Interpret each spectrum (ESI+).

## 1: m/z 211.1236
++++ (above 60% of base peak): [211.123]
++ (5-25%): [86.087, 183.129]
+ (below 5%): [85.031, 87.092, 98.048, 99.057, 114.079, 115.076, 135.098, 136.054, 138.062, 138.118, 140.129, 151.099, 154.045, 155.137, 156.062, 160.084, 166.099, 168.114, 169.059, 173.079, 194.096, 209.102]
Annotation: Precursor loses NH3 to 194.096, CO to 183.129. RT 527 s.

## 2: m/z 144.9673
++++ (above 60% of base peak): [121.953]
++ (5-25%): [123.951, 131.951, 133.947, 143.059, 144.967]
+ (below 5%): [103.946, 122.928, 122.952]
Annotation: Reads as inorganic or metal-containing ion. Confidence 0.80. RT 528 s.

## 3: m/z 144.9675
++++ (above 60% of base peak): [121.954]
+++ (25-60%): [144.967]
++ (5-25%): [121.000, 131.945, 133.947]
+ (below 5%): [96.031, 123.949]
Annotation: Reads as inorganic or metal-containing ion. Confidence 0.80. RT 529 s.

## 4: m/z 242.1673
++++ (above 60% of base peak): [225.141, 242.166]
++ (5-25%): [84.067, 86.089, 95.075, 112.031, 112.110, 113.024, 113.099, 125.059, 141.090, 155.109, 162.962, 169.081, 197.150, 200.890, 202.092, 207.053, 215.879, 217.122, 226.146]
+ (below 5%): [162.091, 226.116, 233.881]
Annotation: Precursor loses NH3 to 225.141. Low-mass fragments fit 112.110 C7H14N+. Formula candidates: C12H24N3S+ (score 0.14, explains 30%). RT 541 s.

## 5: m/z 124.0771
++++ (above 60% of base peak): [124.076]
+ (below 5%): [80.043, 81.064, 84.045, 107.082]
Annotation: Best ion formula, uncertain: C7H10NO+. May be an in-source fragment. RT 547 s.

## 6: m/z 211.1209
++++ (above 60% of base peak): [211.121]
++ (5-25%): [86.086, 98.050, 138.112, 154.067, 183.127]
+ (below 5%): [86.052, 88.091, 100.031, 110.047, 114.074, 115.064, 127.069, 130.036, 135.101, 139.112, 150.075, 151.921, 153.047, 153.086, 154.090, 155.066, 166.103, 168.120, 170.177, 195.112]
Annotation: Precursor loses CO to 183.127. RT 519 s.

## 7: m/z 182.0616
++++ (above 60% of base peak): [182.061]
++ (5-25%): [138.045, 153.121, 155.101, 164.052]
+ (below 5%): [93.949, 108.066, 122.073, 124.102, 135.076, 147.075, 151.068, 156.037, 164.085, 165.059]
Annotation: Precursor loses H2O to 164.052. RT 519 s.

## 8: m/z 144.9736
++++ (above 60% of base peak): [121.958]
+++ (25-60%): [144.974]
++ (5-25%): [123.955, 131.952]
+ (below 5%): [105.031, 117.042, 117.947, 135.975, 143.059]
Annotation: Reads as inorganic or metal-containing ion. Confidence 0.80. RT 561 s.

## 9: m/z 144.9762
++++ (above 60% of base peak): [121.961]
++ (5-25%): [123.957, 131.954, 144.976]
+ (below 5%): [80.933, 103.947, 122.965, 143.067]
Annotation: Reads as inorganic or metal-containing ion. Confidence 0.80. RT 578 s.

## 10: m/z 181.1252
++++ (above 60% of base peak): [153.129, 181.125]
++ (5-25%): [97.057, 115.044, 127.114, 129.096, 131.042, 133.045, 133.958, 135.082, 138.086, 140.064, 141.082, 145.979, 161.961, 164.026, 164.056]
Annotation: Precursor loses CO to 153.129. Low-mass fragments fit 153.129 C10H17O+. RT 571 s.

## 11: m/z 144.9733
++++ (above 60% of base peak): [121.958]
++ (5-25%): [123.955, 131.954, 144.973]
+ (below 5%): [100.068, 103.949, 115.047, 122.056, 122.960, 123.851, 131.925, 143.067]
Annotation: Reads as inorganic or metal-containing ion. Confidence 0.80. RT 560 s.

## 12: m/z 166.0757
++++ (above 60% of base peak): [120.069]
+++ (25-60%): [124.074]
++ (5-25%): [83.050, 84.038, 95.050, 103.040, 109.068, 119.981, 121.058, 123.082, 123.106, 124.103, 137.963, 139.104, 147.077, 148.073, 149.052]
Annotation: Precursor loses CH2O2 to 120.069. Low-mass fragments fit 95.050 C6H7O+. RT 529 s.

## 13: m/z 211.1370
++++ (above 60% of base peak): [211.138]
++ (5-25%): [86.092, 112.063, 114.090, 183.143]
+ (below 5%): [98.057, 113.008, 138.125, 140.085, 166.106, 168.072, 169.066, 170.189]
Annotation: Precursor loses CO to 183.143. RT 581 s.

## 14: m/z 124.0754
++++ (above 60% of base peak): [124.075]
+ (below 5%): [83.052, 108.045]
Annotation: Best ion formula, uncertain: C7H10NO+. A better scan would help confirm this. RT 537 s.

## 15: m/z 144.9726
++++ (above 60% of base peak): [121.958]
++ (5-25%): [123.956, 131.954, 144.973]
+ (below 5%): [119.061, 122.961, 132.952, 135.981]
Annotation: Reads as inorganic or metal-containing ion. Confidence 0.80. RT 559 s.

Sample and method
Species named by the depositors: Escherichia coli
MS platform: maXis 4G
Study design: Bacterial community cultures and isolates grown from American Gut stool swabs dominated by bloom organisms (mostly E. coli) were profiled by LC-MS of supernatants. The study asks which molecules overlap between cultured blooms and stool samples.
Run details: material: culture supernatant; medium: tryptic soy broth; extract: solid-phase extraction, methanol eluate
Project: AMG Bloom Attack
